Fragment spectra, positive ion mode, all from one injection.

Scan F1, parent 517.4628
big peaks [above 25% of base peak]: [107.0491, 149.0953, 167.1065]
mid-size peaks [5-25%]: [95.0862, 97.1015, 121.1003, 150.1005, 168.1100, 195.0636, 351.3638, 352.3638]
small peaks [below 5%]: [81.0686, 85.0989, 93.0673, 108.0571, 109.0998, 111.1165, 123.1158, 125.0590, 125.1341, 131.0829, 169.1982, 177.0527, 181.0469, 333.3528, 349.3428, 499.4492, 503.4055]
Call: Formula candidates: C34H61O3+ 0.94. If right, neutral C34H60O3, [M+H]+. Assuming C34H61O3+: main product ions: 167.1065 C10H15O2+, 149.0953 C10H13O+, 125.0590 C7H9O2+, 109.0998 C8H13+, 107.0491 C7H7O+, 97.1015 C7H13+, 95.0862 C7H11+, 81.0686 C6H9+. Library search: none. tR 18.7 min.

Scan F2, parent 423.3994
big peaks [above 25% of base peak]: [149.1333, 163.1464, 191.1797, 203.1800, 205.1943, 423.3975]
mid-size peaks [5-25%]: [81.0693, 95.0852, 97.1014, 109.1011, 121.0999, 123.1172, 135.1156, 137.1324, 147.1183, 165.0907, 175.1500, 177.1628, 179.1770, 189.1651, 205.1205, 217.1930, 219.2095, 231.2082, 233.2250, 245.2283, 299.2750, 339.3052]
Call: Ion formula probably C31H51+. (p = 0.80). tR 18.7 min.
Fragment ions: m/z 423.3975 precursor | m/z 339.3052 C25H39+ loss of C6H12 | m/z 233.2250 C17H29+ loss of C14H22 | m/z 219.2095 C16H27+ | m/z 217.1930 C16H25+ | m/z 205.1943 C15H25+ | m/z 191.1797 C14H23+ | m/z 177.1628 C13H21+ | m/z 137.1324 C10H17+ | m/z 109.1011 C8H13+ | m/z 97.1014 C7H13+ | m/z 95.0852 C7H11+ | m/z 81.0693 C6H9+

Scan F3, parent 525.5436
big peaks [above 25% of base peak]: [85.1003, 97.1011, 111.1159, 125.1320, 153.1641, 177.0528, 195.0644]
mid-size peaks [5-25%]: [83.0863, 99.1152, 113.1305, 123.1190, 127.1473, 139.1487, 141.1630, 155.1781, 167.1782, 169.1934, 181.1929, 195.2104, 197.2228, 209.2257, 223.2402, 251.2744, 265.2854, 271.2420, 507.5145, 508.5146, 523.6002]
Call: Ion formula probably C34H70NO2+. The selected precursor is its M+1 isotope peak. (p = 0.67). tR 18.8 min.

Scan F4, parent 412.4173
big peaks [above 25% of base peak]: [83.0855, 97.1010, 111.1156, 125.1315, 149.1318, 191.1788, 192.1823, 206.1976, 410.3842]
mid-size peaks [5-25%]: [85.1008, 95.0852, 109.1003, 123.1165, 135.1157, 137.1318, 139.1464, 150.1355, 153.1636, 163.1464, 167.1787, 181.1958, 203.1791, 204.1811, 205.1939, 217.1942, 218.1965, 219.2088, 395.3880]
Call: C26H54NO2+; most likely C26H50O2 as [M+NH4]+. No structure assigned. (p = 0.81). tR 19.0 min.
Fragment ions: m/z 395.3880 C26H51O2+ loss of NH3 | m/z 219.2088 C16H27+ loss of C10H27NO2 | m/z 217.1942 C16H25+ loss of C10H29NO2 | m/z 205.1939 C15H25+ | m/z 203.1791 C15H23+ | m/z 191.1788 C14H23+ | m/z 167.1787 C12H23+ | m/z 153.1636 C11H21+ | m/z 137.1318 C10H17+ | m/z 125.1315 C9H17+ | m/z 111.1156 C8H15+ | m/z 109.1003 C8H13+ | m/z 97.1010 C7H13+ | m/z 95.0852 C7H11+ | m/z 85.1008 C6H13+ | m/z 83.0855 C6H11+

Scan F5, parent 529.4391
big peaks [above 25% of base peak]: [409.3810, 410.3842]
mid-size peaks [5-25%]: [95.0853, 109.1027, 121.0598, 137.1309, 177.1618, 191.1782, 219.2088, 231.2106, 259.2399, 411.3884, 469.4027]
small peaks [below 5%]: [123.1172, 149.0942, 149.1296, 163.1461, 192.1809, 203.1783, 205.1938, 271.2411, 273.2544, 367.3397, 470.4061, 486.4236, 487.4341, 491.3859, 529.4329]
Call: Formula candidates: C33H57N2O3+ 0.57. If right, neutral C33H56N2O3, [M+H]+. Assuming C33H57N2O3+: main product ions: 469.4027 C32H53O2+, 409.3810 C30H49+, 259.2399 C19H31+, 231.2106 C17H27+, 219.2088 C16H27+, 205.1938 C15H25+, 203.1783 C15H23+, 191.1782 C14H23+, 121.0598 C3H9N2O3+, 95.0853 C7H11+. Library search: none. tR 19.3 min.

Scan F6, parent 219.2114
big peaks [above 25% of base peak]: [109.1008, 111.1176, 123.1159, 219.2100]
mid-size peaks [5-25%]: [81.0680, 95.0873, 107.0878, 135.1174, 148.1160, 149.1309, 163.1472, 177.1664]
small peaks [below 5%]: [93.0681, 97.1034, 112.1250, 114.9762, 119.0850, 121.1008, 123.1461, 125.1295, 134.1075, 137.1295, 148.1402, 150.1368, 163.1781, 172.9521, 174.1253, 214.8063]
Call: Ion formula probably C16H27+. This scan alone may not settle the call. tR 19.1 min.

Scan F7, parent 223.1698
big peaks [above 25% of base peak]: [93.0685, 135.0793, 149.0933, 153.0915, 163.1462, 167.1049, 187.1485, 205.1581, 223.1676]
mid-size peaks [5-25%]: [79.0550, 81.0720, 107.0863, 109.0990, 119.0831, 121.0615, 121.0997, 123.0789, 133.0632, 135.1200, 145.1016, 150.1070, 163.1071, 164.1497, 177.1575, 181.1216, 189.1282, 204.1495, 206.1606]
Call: Ion formula probably C14H23O2+. The call may need more than this one scan. tR 18.9 min.

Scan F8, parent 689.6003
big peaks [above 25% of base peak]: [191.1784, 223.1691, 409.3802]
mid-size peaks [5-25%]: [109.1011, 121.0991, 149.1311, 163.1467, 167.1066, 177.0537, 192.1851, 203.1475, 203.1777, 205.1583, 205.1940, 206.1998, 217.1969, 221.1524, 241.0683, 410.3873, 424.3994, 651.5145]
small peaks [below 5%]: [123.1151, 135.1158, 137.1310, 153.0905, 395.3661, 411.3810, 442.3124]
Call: Small ions: 163.1467 C12H19+, 109.1011 C8H13+. Formula: undetermined. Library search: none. tR 18.9 min.

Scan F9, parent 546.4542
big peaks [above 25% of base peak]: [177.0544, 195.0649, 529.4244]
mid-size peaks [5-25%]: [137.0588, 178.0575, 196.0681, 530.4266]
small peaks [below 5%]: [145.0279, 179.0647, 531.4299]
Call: C34H60NO4+; most likely C34H56O4 as [M+NH4]+. No structure assigned. Class: Cinnamic acids and derivatives. (p = 0.88). tR 18.8 min.
Fragment ions: m/z 529.4244 C34H57O4+ loss of NH3 | m/z 195.0649 C10H11O4+ | m/z 177.0544 C10H9O3+ | m/z 145.0279 C9H5O2+ | m/z 137.0588 C8H9O2+

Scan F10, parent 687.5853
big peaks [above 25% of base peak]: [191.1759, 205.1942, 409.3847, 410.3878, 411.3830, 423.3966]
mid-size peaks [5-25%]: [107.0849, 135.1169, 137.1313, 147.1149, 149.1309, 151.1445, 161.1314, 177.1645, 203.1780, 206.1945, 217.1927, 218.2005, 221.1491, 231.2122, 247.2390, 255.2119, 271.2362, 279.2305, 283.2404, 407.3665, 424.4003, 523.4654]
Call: Small ions: 161.1314 C12H17+, 137.1313 C10H17+, 107.0849 C8H11+. Formula: undetermined. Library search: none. tR 19.0 min.

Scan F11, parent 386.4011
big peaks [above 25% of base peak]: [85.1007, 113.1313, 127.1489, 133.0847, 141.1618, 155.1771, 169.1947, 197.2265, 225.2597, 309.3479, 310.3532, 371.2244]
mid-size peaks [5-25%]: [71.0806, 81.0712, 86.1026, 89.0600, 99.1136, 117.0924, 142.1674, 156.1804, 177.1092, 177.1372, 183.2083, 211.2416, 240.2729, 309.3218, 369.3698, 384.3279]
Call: Ion formula probably C24H52NO2+. tR 19.0 min.

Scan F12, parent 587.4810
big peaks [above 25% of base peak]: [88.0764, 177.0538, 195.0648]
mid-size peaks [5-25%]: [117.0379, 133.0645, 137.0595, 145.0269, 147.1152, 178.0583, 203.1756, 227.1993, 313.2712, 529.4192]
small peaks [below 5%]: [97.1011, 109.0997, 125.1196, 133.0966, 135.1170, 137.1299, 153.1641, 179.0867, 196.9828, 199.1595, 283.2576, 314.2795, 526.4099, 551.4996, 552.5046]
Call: Ion formula probably C36H63N2O4+. (p = 0.54). tR 18.8 min.
Fragment ions: m/z 313.2712 C19H37O3+ | m/z 227.1993 C14H27O2+ | m/z 203.1756 C10H23N2O2+ | m/z 195.0648 C10H11O4+ | m/z 177.0538 C10H9O3+ | m/z 137.0595 C8H9O2+ | m/z 133.0645 C9H9O+ | m/z 88.0764 C4H10NO+

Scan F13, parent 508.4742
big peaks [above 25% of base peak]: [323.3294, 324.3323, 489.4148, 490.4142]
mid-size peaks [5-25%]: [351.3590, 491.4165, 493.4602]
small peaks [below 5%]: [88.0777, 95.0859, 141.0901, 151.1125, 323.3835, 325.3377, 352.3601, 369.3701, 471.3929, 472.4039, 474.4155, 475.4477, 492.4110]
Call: Ion formula probably C32H62NO3+. tR 19.2 min.

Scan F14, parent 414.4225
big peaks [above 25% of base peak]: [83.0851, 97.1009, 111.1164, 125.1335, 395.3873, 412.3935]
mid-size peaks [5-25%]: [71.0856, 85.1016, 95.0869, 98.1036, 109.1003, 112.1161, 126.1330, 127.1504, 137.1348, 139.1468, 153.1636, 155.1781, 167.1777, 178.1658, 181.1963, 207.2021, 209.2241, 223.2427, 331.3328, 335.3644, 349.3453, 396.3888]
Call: Small ions: 155.1781 C11H23+, 153.1636 C11H21+, 139.1468 C10H19+, 111.1164 C8H15+, 109.1003 C8H13+, 97.1009 C7H13+, 85.1016 C6H13+, 83.0851 C6H11+, 71.0856 C5H11+. Formula: undetermined. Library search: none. tR 19.1 min.

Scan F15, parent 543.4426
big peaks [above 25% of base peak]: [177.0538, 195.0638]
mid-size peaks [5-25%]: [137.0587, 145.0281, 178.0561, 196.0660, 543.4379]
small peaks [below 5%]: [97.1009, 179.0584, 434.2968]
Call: Ion formula probably C35H59O4+. Another ion of the same compound would help confirm this. (p = 0.88). tR 19.3 min.
Fragment ions: m/z 543.4379 precursor | m/z 195.0638 C10H11O4+ | m/z 177.0538 C10H9O3+ | m/z 145.0281 C9H5O2+ | m/z 137.0587 C8H9O2+

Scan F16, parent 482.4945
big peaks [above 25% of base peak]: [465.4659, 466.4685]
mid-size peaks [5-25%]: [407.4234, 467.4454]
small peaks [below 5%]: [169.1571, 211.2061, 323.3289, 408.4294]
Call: C31H64NO2+; most likely C31H60O2 as [M+NH4]+. No structure assigned. (p = 0.74). tR 19.0 min.
Ranked candidates for C31H60O2 [M+NH4]+: 12,14-Hentriacontanedione, CCCCCCCCCCCCCCCCCC(=O)CC(=O)CCCCCCCCCCC, p=8% | hentriacontane-2,20-dione, CCCCCCCCCCCC(=O)CCCCCCCCCCCCCCCCCC(C)=O, p=5% | hentriacontane-2,18-dione, CCCCCCCCCCCCCC(=O)CCCCCCCCCCCCCCCC(C)=O, p=3% | other, p=84%
Fragment ions: m/z 465.4659 C31H61O2+ loss of NH3 | m/z 407.4234 C28H55O+ loss of C3H9NO

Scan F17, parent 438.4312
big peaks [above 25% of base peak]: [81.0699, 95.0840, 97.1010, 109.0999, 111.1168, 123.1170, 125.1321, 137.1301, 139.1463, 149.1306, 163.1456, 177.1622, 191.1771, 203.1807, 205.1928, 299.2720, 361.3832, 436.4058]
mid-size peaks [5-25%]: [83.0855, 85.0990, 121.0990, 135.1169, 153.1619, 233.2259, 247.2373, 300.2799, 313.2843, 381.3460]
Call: Ion formula probably C28H56NO2+. tR 19.2 min.

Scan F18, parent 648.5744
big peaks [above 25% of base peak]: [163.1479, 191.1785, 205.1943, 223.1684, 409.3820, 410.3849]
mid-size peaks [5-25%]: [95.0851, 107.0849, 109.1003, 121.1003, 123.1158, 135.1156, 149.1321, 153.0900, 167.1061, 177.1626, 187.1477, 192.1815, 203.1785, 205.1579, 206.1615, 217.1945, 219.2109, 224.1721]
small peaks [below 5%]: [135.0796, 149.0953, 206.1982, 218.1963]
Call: Ion formula probably C44H74NO2+. (p = 0.65). tR 18.9 min.
Fragment ions: m/z 409.3820 C30H49+ | m/z 223.1684 C14H23O2+ | m/z 219.2109 C16H27+ | m/z 217.1945 C16H25+ | m/z 205.1943 C15H25+ | m/z 205.1579 C14H21O+ | m/z 203.1785 C15H23+ | m/z 191.1785 C14H23+ | m/z 187.1477 C14H19+ | m/z 177.1626 C13H21+ | m/z 167.1061 C10H15O2+ | m/z 163.1479 C12H19+ | m/z 153.0900 C9H13O2+ | m/z 149.0953 C10H13O+ | m/z 109.1003 C8H13+ | m/z 107.0849 C8H11+ | m/z 95.0851 C7H11+

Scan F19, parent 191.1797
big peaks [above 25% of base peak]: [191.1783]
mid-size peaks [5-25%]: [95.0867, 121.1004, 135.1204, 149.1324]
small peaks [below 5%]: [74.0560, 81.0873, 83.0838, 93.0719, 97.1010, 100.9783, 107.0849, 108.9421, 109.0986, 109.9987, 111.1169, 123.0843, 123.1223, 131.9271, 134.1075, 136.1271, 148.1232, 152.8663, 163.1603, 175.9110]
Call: The ion is C14H23+. This scan alone may not settle the call. tR 19.1 min.

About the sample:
Organism: Euphorbia hirta
Acquired on: Maxis II q-TOF
Preparation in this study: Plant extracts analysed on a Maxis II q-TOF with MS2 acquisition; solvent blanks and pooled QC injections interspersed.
Material: stem
Dataset: Various plant parts
Accession: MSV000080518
